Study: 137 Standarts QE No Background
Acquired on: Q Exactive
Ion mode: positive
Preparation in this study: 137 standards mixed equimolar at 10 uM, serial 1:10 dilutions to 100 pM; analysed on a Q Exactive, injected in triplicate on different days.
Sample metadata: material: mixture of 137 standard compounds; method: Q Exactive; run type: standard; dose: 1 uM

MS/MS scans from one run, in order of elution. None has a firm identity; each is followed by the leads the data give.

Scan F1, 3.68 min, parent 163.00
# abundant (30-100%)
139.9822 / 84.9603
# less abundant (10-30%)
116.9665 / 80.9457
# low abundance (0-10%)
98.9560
Likely inorganic or metal-containing ion.

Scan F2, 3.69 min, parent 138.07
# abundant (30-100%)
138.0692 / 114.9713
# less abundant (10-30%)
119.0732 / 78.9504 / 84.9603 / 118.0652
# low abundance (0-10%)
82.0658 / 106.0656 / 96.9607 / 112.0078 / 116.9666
Low-mass fragments fit 118.0652 C8H8N+. No confident formula. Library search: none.

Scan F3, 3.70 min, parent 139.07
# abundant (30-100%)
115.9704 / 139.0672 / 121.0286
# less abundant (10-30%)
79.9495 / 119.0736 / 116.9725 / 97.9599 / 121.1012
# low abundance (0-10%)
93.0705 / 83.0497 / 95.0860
No confident formula. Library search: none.

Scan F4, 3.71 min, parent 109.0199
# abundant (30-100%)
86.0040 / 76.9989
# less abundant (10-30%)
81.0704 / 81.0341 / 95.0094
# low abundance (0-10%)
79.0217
No confident formula. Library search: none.

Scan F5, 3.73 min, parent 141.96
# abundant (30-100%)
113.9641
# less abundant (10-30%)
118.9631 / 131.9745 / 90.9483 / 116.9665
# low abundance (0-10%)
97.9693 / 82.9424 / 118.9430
Likely inorganic or metal-containing ion.

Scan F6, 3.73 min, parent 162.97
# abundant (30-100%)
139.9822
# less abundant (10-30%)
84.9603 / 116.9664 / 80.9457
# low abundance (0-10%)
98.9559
Likely inorganic or metal-containing ion.

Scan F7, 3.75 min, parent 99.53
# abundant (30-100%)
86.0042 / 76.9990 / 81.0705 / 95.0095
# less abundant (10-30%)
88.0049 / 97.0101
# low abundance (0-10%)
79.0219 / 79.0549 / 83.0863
No confident formula. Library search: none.

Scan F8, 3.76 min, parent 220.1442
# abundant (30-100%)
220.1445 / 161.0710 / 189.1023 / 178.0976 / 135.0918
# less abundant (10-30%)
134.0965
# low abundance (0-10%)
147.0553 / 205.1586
Low-mass fragments fit 135.0918 C8H11N2+, 134.0965 C9H12N+. No confident formula. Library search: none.
